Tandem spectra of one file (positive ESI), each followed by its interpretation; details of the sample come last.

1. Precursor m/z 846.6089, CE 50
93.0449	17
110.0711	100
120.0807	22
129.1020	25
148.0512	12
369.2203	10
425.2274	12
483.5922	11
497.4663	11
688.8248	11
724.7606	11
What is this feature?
Fragments with one fitting formula: 129.1020 C6H13N2O+, 120.0807 C8H10N+, 110.0711 C5H8N3+, 93.0449 C5H5N2+. Possible markers: 120.0807 (phenylalanine immonium), 110.0711 (histidine immonium). The spectrum may be mixed. Observed at 794 s.

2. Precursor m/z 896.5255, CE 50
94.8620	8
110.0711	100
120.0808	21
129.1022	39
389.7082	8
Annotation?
Fragments with one fitting formula: 129.1022 C6H13N2O+, 120.0808 C8H10N+, 110.0711 C5H8N3+. Possible markers: 120.0808 (phenylalanine immonium), 110.0711 (histidine immonium). The spectrum may be mixed. Observed at 795 s.

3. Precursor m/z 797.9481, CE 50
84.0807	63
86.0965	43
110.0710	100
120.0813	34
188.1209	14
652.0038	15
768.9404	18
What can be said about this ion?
Fragments with one fitting formula: 110.0710 C5H8N3+, 86.0965 C5H12N+, 84.0807 C5H10N+. Possible markers: 110.0710 (histidine immonium), 86.0965 (leucine or isoleucine immonium), 84.0807 (lysine or pipecolate immonium). The spectrum may be mixed. Observed at 804 s.

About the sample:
Sample origin: Homo sapiens (uninfected)
Instrument: Thermo Orbitrap Exploris 240
Material: red blood cells
Treatment: vehicle (DMSO)
Health: uninfected
Time: 8 h
Run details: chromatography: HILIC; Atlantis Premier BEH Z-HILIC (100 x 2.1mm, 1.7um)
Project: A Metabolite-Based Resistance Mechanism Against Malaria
